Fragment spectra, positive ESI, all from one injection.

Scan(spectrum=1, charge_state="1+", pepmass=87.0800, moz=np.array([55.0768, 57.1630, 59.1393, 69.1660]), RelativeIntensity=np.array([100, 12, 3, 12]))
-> Tentative composition C5H11O+. A better scan would help confirm this. Much of the strong signal is not assigned to this ion. Retention time: 735 s.

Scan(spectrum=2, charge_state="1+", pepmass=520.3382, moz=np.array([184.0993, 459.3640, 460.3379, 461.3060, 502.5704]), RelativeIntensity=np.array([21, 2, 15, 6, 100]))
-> Tentative composition C26H51NO7P+. A better scan would help confirm this. Much of the strong signal is not assigned to this ion. Retention time: 741 s.

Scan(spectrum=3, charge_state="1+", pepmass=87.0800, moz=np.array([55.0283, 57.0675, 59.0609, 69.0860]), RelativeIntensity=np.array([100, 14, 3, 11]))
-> Tentative composition C5H11O+. A better scan would help confirm this. Much of the strong signal is not assigned to this ion. Retention time: 741 s.

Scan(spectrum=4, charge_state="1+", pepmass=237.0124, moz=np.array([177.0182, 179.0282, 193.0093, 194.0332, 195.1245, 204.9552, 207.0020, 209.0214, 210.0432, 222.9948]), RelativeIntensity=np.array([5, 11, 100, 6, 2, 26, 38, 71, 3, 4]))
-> Reads as inorganic or metal-containing ion. A better scan would help confirm this. Retention time: 756 s.

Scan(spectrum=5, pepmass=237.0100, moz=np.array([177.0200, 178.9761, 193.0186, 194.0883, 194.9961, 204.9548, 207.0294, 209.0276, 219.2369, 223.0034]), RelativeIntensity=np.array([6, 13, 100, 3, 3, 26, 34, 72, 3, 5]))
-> Reads as inorganic or metal-containing ion. A better scan would help confirm this. Retention time: 758 s.

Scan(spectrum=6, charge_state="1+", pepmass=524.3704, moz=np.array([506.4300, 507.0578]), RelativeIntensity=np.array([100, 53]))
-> Tentative composition C26H55NO7P+. A better scan would help confirm this. Much of the strong signal is not assigned to this ion. Retention time: 769 s.

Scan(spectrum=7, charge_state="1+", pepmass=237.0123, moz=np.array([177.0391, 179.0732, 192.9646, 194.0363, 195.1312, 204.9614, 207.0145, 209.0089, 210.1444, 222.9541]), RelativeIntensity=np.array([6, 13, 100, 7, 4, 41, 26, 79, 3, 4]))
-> Reads as inorganic or metal-containing ion. A better scan would help confirm this. Retention time: 782 s.

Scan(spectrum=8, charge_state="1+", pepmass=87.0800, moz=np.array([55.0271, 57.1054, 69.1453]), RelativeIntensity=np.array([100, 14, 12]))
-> Composition C5H11O+; not identified further. A better scan would help confirm this. Much of the strong signal is not assigned to this ion. Retention time: 791 s.

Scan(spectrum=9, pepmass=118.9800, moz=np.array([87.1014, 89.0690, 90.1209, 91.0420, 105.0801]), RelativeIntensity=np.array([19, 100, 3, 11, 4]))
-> Reads as inorganic or metal-containing ion. A better scan would help confirm this. Retention time: 793 s.

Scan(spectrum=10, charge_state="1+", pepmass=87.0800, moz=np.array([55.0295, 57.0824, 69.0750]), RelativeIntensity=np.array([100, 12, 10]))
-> Tentative composition C5H11O+. A better scan would help confirm this. Much of the strong signal is not assigned to this ion. Retention time: 794 s.

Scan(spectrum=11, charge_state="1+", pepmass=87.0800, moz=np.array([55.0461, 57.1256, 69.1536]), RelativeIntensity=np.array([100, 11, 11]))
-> Composition C5H11O+; not identified further. A better scan would help confirm this. Much of the strong signal is not assigned to this ion. Retention time: 794 s.

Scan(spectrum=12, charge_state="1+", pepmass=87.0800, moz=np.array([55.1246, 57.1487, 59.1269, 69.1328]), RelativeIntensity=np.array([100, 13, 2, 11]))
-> Composition C5H11O+; not identified further. A better scan would help confirm this. Much of the strong signal is not assigned to this ion. Retention time: 795 s.

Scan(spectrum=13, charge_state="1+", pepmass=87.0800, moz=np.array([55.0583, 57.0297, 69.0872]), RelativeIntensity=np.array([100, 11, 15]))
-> Tentative composition C5H11O+. A better scan would help confirm this. Much of the strong signal is not assigned to this ion. Retention time: 796 s.

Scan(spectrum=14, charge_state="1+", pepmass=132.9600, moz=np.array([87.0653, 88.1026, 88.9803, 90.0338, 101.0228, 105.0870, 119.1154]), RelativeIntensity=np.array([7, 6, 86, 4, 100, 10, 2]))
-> Reads as inorganic or metal-containing ion. A better scan would help confirm this. Retention time: 799 s.

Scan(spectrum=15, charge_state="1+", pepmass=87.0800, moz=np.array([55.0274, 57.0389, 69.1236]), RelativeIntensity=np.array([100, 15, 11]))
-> Tentative composition C5H11O+. A better scan would help confirm this. Much of the strong signal is not assigned to this ion. Retention time: 799 s.

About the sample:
Sample origin: Homo sapiens
Acquired on: LTQ Orbitrap Velos (Thermo Scientific)
Material: maternal plasma
Study: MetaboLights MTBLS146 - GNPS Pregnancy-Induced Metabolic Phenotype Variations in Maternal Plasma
